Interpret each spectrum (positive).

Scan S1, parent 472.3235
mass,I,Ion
315.179,999,C16H27O6+
165.090,466,C10H13O2+
133.085,397,
277.215,296,C18H29O2+
121.064,290,C8H9O+
209.116,240,C12H17O3+
233.189,173,C16H25O+
177.112,84,
427.303,79,C24H43O6+ (loss of CH3NO)
147.080,66,C10H11O+
Call: Likely formula C25H42O7 ([M+NH4]+, ion C25H46NO7+). Class: Benzene and substituted derivatives. (p = 0.90). Retention 957 s.
Possible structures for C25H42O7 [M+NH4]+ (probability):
CC(C)(C)CC(C)(C)c1ccc(OCCOCCOCCOCCOCCOC=O)cc1 (in silico), p=0.19
CCCCCCCCOCCOCCOCCOCCOCCOc1ccc(C=O)cc1, p=0.03
not listed, p=0.78

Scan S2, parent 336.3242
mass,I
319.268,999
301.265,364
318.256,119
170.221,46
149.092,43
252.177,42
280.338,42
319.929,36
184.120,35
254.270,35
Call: Ion formula C22H42NO+; adduct and structure open. A better scan would help confirm this. Some main peaks are unassigned, so the spectrum may be mixed. Retention 961 s.

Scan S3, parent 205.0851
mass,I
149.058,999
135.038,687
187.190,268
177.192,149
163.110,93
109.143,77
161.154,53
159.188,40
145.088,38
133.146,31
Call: Tentative composition C12H13O3+. Retention 963 s.

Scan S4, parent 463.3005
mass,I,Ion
463.301,999,C25H44NaO6+ precursor
303.181,161,C15H27O6+
375.251,112,
195.138,65,C12H19O2+
376.259,54,C23H36O4+•
405.247,46,
109.101,45,C8H13+
123.116,42,C9H15+
149.059,34,C9H9O2+
137.095,33,C9H13O+
Call: Likely formula C25H44O6 ([M+Na]+, ion C25H44NaO6+). Another ion of the same compound would help confirm this. (p = 0.83). Retention 964 s.

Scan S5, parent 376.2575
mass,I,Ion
376.258,999,C21H34N3O3+ precursor
291.193,241,C18H27O3+ (loss of C3H7N3)
292.197,121,
302.185,70,C17H24N3O2+ (loss of C4H10O)
293.185,58,C16H25N2O3+ (loss of C5H9N)
207.136,25,C13H19O2+
318.180,18,C17H24N3O3+ (loss of C4H10)
358.247,17,C21H32N3O2+ (loss of H2O)
209.128,15,C11H17N2O2+
319.183,11,
Call: Tentatively CC(C)(C)C(=O)Nc1cc(NC(=O)C(C)(C)C)cc(NC(=O)C(C)(C)C)c1 (C21H33N3O3, [M+H]+). Class: Benzene and substituted derivatives. (p = 0.53). Retention 965 s.
Possible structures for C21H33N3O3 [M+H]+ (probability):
CC(C)(C)C(=O)Nc1cc(NC(=O)C(C)(C)C)cc(NC(=O)C(C)(C)C)c1, p=0.53
CC(C)(C)C(=O)Nc1ccc(NC(=O)C(C)(C)C)c(NC(=O)C(C)(C)C)c1, p=0.07
CCC1C=CCCC2(CC3CCC4CC5(NC(=N2)N34)OC(C)CCC5O)O1, p=0.03
not listed, p=0.37

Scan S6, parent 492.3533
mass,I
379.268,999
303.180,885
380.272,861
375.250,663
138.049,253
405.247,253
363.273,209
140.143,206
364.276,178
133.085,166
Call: Small ions: 140.143 C9H18N+. Formula: undetermined. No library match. Retention 967 s.

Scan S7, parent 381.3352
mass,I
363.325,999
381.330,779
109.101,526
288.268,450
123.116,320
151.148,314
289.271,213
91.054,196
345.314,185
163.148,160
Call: Neutral losses: H2O to 363.325, 2 H2O to 345.314. Small ions: 163.148 C12H19+, 151.148 C11H19+, 123.116 C9H15+, 109.101 C8H13+, 91.054 C7H7+. Formula: undetermined. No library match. Retention 973 s.

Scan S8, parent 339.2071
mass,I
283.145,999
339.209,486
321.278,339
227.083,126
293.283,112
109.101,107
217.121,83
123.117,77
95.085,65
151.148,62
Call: Neutral losses: C4H8 to 283.145. Small ions: 151.148 C11H19+, 123.117 C9H15+, 109.101 C8H13+, 95.085 C7H11+. Formula: undetermined. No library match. Retention 981 s.

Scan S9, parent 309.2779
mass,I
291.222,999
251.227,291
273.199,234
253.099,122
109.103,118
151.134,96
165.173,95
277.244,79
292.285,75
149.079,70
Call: Tentative composition C20H37O2+. Some main peaks are unassigned, so the spectrum may be mixed. Retention 985 s.

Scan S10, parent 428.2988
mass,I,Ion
271.153,999,C14H23O5+
165.091,217,C10H13O2+
121.064,111,C8H9O+
209.117,91,C12H17O3+
133.086,90,
277.215,78,C18H29O2+
299.148,76,C15H23O6+
428.296,35,C23H42NO6+ precursor
177.112,34,
233.189,29,
Call: Likely formula C23H38O6 ([M+NH4]+, ion C23H42NO6+). Class: Benzene and substituted derivatives. (p = 0.90). Retention 989 s.
Possible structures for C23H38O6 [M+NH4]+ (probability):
CC(C)(C)CC(C)(C)c1ccc(OCCOCCOCCOCCOC=O)cc1 (in silico), p=0.19
not listed, p=0.81

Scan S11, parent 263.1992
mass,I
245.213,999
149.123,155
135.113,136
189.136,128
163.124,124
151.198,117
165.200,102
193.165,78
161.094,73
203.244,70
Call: Ion formula C17H27O2+; adduct and structure open. A better scan would help confirm this. Some main peaks are unassigned, so the spectrum may be mixed. Retention 994 s.

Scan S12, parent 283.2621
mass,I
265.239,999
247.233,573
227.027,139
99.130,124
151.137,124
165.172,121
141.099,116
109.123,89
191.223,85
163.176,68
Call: Tentative composition C18H35O2+. Some main peaks are unassigned, so the spectrum may be mixed. Retention 996 s.

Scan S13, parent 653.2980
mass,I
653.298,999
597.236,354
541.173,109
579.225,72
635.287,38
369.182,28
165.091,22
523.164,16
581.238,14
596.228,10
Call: Neutral losses: H2O to 635.287, C4H8 to 597.236. Tentative formulas, best first: C42H41N2O5+ (score 0.09, explains 100%). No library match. Retention 997 s.

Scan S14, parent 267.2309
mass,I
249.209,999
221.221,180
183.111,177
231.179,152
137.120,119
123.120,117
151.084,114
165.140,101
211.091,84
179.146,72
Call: Ion formula C17H31O2+; adduct and structure open. A better scan would help confirm this. Some main peaks are unassigned, so the spectrum may be mixed. Retention 1000 s.

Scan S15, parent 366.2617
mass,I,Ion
330.314,999,
109.101,610,C8H13+
274.230,557,
91.053,516,C7H7+
123.117,457,C9H15+
238.252,318,C16H32N+
348.316,270,
297.123,245,
95.085,225,C7H11+
121.101,200,C9H13+
Call: Tentative composition C21H36NO4+. (p = 0.81). Retention 1000 s.

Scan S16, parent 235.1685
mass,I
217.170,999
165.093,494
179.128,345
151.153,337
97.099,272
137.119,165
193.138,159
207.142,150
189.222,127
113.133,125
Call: Ion formula C15H23O2+; adduct and structure open. A better scan would help confirm this. Some main peaks are unassigned, so the spectrum may be mixed. Retention 1010 s.

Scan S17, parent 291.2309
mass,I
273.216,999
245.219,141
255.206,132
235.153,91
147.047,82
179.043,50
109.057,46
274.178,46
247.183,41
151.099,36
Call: Likely formula C19H30O2 ([M+H]+, ion C19H31O2+). Some main peaks are unassigned, so the spectrum may be mixed. Retention 1011 s.

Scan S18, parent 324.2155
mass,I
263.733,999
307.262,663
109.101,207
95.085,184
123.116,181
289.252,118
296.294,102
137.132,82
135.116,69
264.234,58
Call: Tentative composition C18H30NO4+. A better scan would help confirm this. Retention 1015 s.

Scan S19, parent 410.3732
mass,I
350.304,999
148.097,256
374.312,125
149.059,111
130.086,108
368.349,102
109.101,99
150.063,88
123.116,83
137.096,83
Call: Small ions: 148.097 C6H14NO3+, 137.096 C9H13O+, 123.116 C9H15+, 109.101 C8H13+. Formula: undetermined. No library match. Retention 1017 s.

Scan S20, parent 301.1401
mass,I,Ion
301.140,999,C16H22NaO4+ precursor
217.122,335,C14H17O2+ (loss of C2H5NaO2)
282.315,119,
140.143,103,
149.059,100,C9H9O2+
189.090,69,C12H13O2+
263.732,43,
283.205,37,
283.318,30,
135.080,20,C9H11O+
Call: Tentative composition C16H22NaO4+. A better scan would help confirm this. (p = 0.61). Retention 1019 s.

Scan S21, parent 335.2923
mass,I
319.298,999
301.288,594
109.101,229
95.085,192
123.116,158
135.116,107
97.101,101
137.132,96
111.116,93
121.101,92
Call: Likely formula C22H38O2 ([M+H]+, ion C22H39O2+). Retention 1024 s.

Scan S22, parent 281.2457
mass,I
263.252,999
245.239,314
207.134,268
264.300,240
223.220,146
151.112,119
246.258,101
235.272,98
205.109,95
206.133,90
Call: Ion formula C18H33O2+; adduct and structure open. A better scan would help confirm this. Some main peaks are unassigned, so the spectrum may be mixed. Retention 1027 s.

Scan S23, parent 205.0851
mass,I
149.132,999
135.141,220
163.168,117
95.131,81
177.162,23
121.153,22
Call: Ion formula C12H13O3+; adduct and structure open. A better scan would help confirm this. Some main peaks are unassigned, so the spectrum may be mixed. Retention 1030 s.

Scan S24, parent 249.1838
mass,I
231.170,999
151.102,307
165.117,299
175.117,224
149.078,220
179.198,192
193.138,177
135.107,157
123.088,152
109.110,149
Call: Tentative composition C16H25O2+. A better scan would help confirm this. Some main peaks are unassigned, so the spectrum may be mixed. Retention 1048 s.

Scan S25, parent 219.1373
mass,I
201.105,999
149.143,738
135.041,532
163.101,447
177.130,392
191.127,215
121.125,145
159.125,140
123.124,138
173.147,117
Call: Ion formula C14H19O2+; adduct and structure open. A better scan would help confirm this. Some main peaks are unassigned, so the spectrum may be mixed. Retention 1049 s.

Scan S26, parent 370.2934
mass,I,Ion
121.064,999,C8H9O+
165.091,708,C10H13O2+
227.128,374,C12H19O4+
149.059,320,C9H9O2+
109.101,241,C8H13+
150.063,228,
135.080,226,C9H11O+
352.322,215,
95.085,192,C7H11+
213.091,188,
Call: Likely formula C21H36O4 ([M+NH4]+, ion C21H40NO4+). (p = 0.80). Retention 1049 s.

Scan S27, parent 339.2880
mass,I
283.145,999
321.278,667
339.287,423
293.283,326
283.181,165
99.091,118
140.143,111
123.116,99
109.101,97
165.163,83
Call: Ion formula C21H39O3+; adduct and structure open. Retention 1051 s.

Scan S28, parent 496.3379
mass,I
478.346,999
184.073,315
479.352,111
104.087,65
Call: Tentative composition C24H51NO7P+. Some main peaks are unassigned, so the spectrum may be mixed. Retention 1054 s.

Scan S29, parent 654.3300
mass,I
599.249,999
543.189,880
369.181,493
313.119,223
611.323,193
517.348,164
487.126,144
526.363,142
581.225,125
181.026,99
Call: Neutral losses: HNCO to 611.323. Formula: undetermined. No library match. Retention 1054 s.

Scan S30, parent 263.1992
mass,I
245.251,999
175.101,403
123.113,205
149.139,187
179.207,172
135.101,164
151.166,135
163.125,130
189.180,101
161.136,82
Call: Ion formula C17H27O2+; adduct and structure open. A better scan would help confirm this. Some main peaks are unassigned, so the spectrum may be mixed. Retention 1059 s.

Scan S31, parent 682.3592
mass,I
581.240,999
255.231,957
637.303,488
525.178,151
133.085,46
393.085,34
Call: Neutral losses: C2H7N to 637.303. Tentative formulas, best first: C31H56NO15+ (score 0.46, explains 95%). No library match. Retention 1062 s.

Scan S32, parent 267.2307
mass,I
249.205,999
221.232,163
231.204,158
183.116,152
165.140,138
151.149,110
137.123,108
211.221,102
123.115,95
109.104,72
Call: Ion formula C17H31O2+; adduct and structure open. A better scan would help confirm this. Some main peaks are unassigned, so the spectrum may be mixed. Retention 1065 s.

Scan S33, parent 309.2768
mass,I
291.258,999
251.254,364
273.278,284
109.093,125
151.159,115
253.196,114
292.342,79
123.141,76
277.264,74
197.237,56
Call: Tentative composition C20H37O2+. Some main peaks are unassigned, so the spectrum may be mixed. Retention 1067 s.

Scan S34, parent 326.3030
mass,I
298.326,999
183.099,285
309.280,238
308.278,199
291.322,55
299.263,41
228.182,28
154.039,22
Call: Ion formula C20H40NO2+; adduct and structure open. A better scan would help confirm this. Some main peaks are unassigned, so the spectrum may be mixed. Retention 1079 s.

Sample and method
Organism or sample type: Homo sapiens
Acquired on: LTQ Orbitrap Velos
Sample: method: lipidomics, positive mode, HSS T3 column, LTQ Orbitrap Velos; material: primary human microvascular endothelial cells; time: 12 h; extract: MPLEx chloroform phase (lipids); treatment: icMERS-CoV infection
Project: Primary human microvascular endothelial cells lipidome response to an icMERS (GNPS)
